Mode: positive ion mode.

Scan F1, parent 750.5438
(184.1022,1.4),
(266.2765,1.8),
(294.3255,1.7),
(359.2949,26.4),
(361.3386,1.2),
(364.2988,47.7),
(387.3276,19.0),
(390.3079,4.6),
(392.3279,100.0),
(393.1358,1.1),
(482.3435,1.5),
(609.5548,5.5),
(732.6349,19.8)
Ion formula probably C43H77NO7P+. (p = 0.74). tR 56.6 min.
Fragment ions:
  m/z 392.3279 C25H44O3+•
  m/z 387.3276 C26H43O2+
  m/z 364.2988 C19H43NO3P+
  m/z 359.2949 C24H39O2+

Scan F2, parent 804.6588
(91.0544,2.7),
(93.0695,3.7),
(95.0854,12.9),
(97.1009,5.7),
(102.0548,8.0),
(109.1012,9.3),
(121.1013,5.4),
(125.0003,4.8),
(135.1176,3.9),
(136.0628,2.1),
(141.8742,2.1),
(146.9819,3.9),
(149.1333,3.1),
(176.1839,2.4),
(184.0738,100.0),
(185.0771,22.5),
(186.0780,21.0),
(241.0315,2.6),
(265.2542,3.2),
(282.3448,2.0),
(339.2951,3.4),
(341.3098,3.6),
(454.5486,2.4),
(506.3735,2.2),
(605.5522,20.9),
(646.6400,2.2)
Low-mass fragments fit 121.1013 C9H13+, 109.1012 C8H13+, 102.0548 C4H8NO2+, 97.1009 C7H13+, 95.0854 C7H11+. Formula: undetermined. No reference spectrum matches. tR 57.6 min.

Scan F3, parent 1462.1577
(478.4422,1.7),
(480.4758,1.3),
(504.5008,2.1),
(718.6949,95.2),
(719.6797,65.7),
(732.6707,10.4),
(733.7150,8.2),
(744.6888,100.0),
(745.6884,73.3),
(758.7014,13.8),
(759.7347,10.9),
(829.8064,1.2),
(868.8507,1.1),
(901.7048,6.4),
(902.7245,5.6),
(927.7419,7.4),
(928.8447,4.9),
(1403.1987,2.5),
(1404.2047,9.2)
Ion formula probably C80H164N2NaO14P2+. This ion alone may not settle the call. Much of the strong signal is not assigned to this ion. tR 57.2 min.

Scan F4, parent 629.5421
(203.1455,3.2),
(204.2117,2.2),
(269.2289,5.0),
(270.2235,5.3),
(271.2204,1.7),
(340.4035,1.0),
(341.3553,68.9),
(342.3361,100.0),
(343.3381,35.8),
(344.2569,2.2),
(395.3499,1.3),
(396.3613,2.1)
Ion formula probably C41H71O4+. The selected precursor is its M+2 isotope peak. tR 56.8 min.

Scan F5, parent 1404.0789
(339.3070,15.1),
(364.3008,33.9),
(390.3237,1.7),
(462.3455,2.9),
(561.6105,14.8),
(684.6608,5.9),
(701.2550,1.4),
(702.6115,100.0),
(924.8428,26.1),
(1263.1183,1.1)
Ion formula probably C78H153N2O14P2+. This ion alone may not settle the call. Much of the strong signal is not assigned to this ion. tR 57.7 min.

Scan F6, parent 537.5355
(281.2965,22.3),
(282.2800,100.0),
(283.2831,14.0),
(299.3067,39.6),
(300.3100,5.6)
Tentatively N-[2-(hexadecanoylamino)ethyl]hexadecanamide, CCCCCCCCCCCCCCCC(=O)NCCNC(=O)CCCCCCCCCCCCCCC or a related isomer (C34H68N2O2, [M+H]+). (p = 0.68). tR 57.3 min.
Possible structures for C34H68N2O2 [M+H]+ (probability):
  N-[2-(hexadecanoylamino)ethyl]hexadecanamide, CCCCCCCCCCCCCCCC(=O)NCCNC(=O)CCCCCCCCCCCCCCC: 68%
  none of these: 32%
Fragment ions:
  m/z 299.3067 C18H39N2O+
  m/z 282.2800 C18H36NO+
  m/z 281.2965 C18H37N2+

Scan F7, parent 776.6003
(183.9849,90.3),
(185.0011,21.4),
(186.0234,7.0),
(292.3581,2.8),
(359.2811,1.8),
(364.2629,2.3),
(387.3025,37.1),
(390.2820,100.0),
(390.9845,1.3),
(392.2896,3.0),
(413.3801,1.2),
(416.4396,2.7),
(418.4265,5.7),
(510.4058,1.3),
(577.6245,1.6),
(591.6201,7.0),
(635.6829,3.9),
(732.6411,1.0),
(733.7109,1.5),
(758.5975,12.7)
Ion formula probably C46H82NO8+. This scan alone may not settle the call. tR 57.1 min.

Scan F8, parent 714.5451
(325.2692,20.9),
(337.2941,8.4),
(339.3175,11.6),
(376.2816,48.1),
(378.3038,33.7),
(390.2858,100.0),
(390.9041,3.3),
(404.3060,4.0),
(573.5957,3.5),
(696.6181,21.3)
Ion formula C40H77NO7P+; adduct and structure open. This scan alone may not settle the call. tR 56.8 min.

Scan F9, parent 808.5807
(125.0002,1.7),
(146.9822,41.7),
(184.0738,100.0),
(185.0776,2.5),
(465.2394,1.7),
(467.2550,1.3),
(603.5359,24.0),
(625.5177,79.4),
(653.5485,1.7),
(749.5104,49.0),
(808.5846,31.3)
Ion formula probably C44H84NNaO8P+. Class: Glycerophospholipids. This scan alone may not settle the call. (p = 0.72). tR 56.9 min.
Fragment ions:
  m/z 808.5846 C44H84NNaO8P+ (precursor)
  m/z 749.5104 C41H75NaO8P+ (loss of C3H9N)
  m/z 603.5359 C39H71O4+
  m/z 146.9822 C2H5NaO4P+

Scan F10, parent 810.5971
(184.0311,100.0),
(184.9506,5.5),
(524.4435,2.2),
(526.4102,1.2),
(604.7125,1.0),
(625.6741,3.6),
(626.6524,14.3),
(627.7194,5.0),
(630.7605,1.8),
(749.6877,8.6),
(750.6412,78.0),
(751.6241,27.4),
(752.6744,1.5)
Probably PC 38:4, C46H84NO8P, as [M+H]+. Much of the strong signal is not assigned to this ion. tR 57.2 min.

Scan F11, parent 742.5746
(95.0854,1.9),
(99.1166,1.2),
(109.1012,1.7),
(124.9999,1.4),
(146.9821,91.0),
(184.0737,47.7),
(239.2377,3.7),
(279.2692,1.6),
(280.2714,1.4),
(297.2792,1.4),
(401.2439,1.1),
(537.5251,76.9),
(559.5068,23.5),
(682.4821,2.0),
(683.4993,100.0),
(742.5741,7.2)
Ion formula probably C40H82NNaO7P+. Class: Glycerophospholipids. (p = 0.71). tR 57.4 min.
Fragment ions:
  m/z 742.5741 C40H82NNaO7P+ (precursor)
  m/z 683.4993 C37H73NaO7P+ (loss of C3H9N)
  m/z 559.5068 C35H68NaO3+
  m/z 537.5251 C35H69O3+
  m/z 146.9821 C2H5NaO4P+

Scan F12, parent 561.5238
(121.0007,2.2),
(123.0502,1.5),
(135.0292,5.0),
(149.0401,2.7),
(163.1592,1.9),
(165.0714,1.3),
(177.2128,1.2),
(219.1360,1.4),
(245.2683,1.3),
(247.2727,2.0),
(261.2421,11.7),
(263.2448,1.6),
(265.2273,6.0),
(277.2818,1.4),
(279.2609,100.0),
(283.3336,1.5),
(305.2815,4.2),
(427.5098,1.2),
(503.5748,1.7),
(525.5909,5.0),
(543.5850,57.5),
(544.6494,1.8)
Ion formula probably C37H69O3+. This scan alone may not settle the call. Much of the strong signal is not assigned to this ion. tR 57.7 min.

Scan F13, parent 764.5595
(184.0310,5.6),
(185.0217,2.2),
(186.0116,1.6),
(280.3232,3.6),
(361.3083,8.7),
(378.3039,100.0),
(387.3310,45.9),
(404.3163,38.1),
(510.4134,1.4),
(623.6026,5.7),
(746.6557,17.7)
Ion formula C44H79NO7P+; adduct and structure open. Class: Glycerophospholipids. This scan alone may not settle the call. (p = 0.97). tR 57.1 min.
Fragment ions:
  m/z 404.3163 C25H42NO3+

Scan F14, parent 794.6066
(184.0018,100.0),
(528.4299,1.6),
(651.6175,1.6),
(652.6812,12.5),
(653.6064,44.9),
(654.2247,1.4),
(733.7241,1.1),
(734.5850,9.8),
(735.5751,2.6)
A weak lead: PC 38:3, C46H86NO8P, [M+H-H2O]+. (p = 0.52). tR 56.6 min.
Fragment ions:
  m/z 734.5850 C44H81NO5P+ (loss of C2H4O2)
  m/z 184.0018 C3H7NO6P+

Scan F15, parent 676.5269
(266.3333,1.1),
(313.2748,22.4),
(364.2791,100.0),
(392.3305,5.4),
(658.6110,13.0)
Ion formula C37H75NO7P+; adduct and structure open. This scan alone may not settle the call. tR 57.5 min.

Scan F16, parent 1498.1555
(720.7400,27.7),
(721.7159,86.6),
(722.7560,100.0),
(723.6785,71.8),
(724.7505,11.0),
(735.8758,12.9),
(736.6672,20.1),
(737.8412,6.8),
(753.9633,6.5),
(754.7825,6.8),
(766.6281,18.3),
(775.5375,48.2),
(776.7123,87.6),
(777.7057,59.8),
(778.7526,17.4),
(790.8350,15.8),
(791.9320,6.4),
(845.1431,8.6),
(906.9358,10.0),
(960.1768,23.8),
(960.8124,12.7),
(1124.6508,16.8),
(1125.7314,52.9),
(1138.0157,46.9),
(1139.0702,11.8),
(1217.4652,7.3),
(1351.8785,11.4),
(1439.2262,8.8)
Ion formula probably C82H164NO17P2+. The selected precursor is its M+1 isotope peak. tR 57.4 min.

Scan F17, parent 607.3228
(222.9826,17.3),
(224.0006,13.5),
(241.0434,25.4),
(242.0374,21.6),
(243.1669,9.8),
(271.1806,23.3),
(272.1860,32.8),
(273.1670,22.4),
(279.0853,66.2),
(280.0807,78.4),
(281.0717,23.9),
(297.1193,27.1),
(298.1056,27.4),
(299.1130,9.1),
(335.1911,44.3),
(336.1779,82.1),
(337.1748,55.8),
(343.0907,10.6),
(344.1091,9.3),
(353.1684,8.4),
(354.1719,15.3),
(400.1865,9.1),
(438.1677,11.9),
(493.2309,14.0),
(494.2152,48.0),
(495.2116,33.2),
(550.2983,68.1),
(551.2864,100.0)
Ion formula probably C33H51O6P2+. The selected precursor is its M+2 isotope peak. tR 57.8 min.

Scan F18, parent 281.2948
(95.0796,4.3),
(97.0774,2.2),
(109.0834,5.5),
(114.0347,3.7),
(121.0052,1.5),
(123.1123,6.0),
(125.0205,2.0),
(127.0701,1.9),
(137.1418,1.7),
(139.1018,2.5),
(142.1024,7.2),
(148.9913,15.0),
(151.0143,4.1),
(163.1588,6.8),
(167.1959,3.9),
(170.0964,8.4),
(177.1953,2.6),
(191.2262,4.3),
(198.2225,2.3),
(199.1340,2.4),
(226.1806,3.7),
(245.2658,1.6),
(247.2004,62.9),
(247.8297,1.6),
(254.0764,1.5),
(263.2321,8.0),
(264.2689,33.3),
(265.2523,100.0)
Neutral losses: NH3 to 264.2689. Formula: undetermined. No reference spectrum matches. tR 57.4 min.

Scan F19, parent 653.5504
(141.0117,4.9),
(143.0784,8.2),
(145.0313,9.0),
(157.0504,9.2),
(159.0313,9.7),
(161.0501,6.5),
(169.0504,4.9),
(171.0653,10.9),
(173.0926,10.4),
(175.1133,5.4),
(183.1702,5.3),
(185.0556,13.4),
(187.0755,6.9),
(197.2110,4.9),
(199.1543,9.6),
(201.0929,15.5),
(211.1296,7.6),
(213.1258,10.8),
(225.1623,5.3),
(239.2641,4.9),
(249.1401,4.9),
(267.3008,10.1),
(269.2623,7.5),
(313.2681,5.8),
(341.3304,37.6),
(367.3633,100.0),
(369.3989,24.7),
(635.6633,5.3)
Ion formula C43H73O4+; adduct and structure open. This scan alone may not settle the call. Much of the strong signal is not assigned to this ion. tR 57.1 min.

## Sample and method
Species: Homo sapiens
Mass spectrometer: LTQ Orbitrap Velos
This injection: treatment: mock infection; method: lipidomics, positive mode; material: Calu-3 2B4 cells; time: 12 hours
Study: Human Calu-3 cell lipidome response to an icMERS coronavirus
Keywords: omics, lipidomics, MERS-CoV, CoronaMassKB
